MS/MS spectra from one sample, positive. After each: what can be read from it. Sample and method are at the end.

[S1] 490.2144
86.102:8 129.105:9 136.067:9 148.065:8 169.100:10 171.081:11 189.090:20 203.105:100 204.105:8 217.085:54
Best ion formula, uncertain: C19H32N5O10+. It comes off at 0.9 min.
Assigned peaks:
169.100 = C13H13+
171.081 = C12H11O+

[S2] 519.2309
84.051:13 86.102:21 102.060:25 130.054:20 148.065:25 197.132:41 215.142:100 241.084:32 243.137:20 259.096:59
Ion C21H35N4O11+, likely [M+H]+ of C21H34N4O11; structure open. Class: Polypeptides. This scan alone may not settle the call. It comes off at 2.4 min.
Ranked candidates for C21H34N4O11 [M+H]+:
CC(C)CC(NC(=O)C(N)CCC(=O)O)C(=O)NC(CCC(=O)O)C(=O)NC(CCC(=O)O)C(=O)O (in silico), p=0.13
none of these, p=0.87
Assigned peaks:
197.132 = C15H17+
215.142 = C15H19O+

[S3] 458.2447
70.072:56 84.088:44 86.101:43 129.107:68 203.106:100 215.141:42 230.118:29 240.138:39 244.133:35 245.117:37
Unassigned. It comes off at 2.7 min.

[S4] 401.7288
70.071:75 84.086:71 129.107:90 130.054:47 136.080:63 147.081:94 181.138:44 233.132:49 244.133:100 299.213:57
No confident match or formula. It comes off at 2.8 min.

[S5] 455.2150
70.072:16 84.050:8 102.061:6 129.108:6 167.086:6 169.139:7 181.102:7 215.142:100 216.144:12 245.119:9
Ion C20H31N4O8+, likely [M+H]+ of C20H30N4O8; structure open. This scan alone may not settle the call. It comes off at 2.8 min.
Ranked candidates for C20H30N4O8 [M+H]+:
CC(C)C(NC(=O)C1CCCN1C(=O)C(CCC(=O)O)NC(=O)C1CCC(=O)N1)C(=O)O (in silico), p=0.13
none of these, p=0.87
Assigned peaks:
167.086 = C13H11+
181.102 = C14H13+
215.142 = C15H19O+
245.119 = C15H17O3+

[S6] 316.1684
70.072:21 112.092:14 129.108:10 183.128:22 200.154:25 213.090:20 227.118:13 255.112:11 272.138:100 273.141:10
Candidate ion formulas, none certain: C17H22N3O3+ (45% of fragment height). It comes off at 3.0 min.

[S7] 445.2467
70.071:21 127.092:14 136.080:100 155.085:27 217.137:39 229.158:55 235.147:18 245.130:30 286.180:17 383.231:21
Unassigned. It comes off at 3.7 min.

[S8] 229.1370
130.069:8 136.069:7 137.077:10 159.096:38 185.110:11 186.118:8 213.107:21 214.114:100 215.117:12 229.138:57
Candidate ion formulas, none certain: C11H21N2OS+ (68% of fragment height). It comes off at 4.3 min.

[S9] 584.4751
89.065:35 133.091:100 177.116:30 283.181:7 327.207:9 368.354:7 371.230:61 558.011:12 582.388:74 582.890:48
Best ion formula, uncertain: C30H66NO9+. Some main peaks are unassigned, so the spectrum may be mixed. It comes off at 6.7 min.

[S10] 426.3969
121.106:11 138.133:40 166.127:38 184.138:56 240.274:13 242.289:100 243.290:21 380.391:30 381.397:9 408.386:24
Neutral losses: H2O to 408.386, CH2O2 to 380.391. It comes off at 7.3 min.

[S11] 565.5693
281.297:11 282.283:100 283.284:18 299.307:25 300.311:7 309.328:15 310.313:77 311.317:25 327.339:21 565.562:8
The ion is C36H73N2O2+. It comes off at 7.4 min.
Assigned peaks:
281.297 = C18H37N2+
299.307 = C18H39N2O+
309.328 = C20H41N2+
310.313 = C20H40NO+
327.339 = C20H43N2O+
565.562 = precursor

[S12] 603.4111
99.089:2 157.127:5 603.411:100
Best ion formula, uncertain: C30H60NaO10+. It comes off at 7.5 min.

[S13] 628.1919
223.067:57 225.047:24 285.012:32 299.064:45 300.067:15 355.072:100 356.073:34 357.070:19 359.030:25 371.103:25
Likely siloxane background ion. It comes off at 7.5 min.

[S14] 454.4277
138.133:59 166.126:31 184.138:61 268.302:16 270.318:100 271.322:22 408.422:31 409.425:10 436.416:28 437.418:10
Neutral losses: H2O to 436.416, CH2O2 to 408.422. It comes off at 7.8 min.

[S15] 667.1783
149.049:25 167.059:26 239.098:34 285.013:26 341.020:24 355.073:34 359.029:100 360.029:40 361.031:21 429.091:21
Likely siloxane background ion. It comes off at 8.0 min.

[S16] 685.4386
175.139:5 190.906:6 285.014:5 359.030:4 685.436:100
The ion is C42H63NaO4P+. This ion alone may not settle the call. It comes off at 8.1 min.

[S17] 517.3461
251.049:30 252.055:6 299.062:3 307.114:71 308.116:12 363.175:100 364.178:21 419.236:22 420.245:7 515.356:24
Ion C31H50O4P+, likely [M+H]+ of C31H49O4P; structure open. It comes off at 8.2 min.

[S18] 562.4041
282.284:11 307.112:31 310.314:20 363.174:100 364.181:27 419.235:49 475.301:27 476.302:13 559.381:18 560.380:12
Best ion formula, uncertain: C33H57NO4P+. It comes off at 8.2 min.
Assigned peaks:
363.174 = C20H28O4P+
419.235 = C24H36O4P+
475.301 = C28H44O4P+

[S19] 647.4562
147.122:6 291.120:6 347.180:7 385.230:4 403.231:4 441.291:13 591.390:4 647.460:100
[M+H]+ of C42H63O3P; best candidate, uncertain: Irgafos 168, CC(C)(C)c1ccc(OP(Oc2ccc(C(C)(C)C)cc2C(C)(C)C)Oc2ccc(C(C)(C)C)cc2C(C)(C)C)c(C(C)(C)C)c1. Class: Benzene and substituted derivatives. This scan alone may not settle the call. It comes off at 8.7 min.
Ranked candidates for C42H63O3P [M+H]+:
Irgafos 168, CC(C)(C)c1ccc(OP(Oc2ccc(C(C)(C)C)cc2C(C)(C)C)Oc2ccc(C(C)(C)C)cc2C(C)(C)C)c(C(C)(C)C)c1, p=0.53
tris(2,6-ditert-butylphenyl) phosphite, CC(C)(C)c1cccc(C(C)(C)C)c1OP(Oc1c(C(C)(C)C)cccc1C(C)(C)C)Oc1c(C(C)(C)C)cccc1C(C)(C)C, p=0.05
tris(2,5-dibutylphenyl) phosphite, CCCCc1ccc(CCCC)c(OP(Oc2cc(CCCC)ccc2CCCC)Oc2cc(CCCC)ccc2CCCC)c1, p=0.04
none of these, p=0.38
Assigned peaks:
347.180 = C27H23+
647.460 = precursor

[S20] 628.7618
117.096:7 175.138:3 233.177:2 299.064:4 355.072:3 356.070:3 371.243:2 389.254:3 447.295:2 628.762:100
Likely siloxane background ion. This scan alone may not settle the call. It comes off at 8.9 min.

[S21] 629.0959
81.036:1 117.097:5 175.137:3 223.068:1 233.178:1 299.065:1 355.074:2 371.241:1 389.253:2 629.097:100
Likely siloxane background ion. This scan alone may not settle the call. It comes off at 9.0 min.

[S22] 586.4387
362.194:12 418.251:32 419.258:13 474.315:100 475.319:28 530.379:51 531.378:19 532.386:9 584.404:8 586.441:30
Ion C36H61NO3P+, likely [M+H]+ of C36H60NO3P; structure open. Class: Benzene and substituted derivatives. It comes off at 9.2 min.
Ranked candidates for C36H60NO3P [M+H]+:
CCCCN(CCCC)P(=O)(Oc1ccc(C(C)(C)C)cc1C(C)(C)C)Oc1ccc(C(C)(C)C)cc1C(C)(C)C (in silico), p=0.11
CC(C)(C)c1cc(C(C)(C)C)c(OP(N)(=O)Oc2c(C(C)(C)C)cc(C(C)(C)C)cc2C(C)(C)C)c(C(C)(C)C)c1 (in silico), p=0.03
none of these, p=0.86
Assigned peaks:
418.251 = C24H37NO3P+
474.315 = C28H45NO3P+
530.379 = C32H53NO3P+
586.441 = precursor

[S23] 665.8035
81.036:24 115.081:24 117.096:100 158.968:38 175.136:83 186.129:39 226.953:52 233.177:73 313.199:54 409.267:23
Likely inorganic or metal-containing ion. This scan alone may not settle the call. It comes off at 9.6 min.

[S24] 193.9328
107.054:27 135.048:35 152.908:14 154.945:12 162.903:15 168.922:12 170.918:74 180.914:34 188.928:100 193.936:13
Likely inorganic or metal-containing ion. It comes off at 10.0 min.

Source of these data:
Sample origin: Staphylococcus aureus
Mass spectrometer: maXis
Preparation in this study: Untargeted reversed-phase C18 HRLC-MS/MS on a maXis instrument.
Method: RP-C18 untargeted HRLC-MS/MS, maXis
Medium: CA-MHB
Title: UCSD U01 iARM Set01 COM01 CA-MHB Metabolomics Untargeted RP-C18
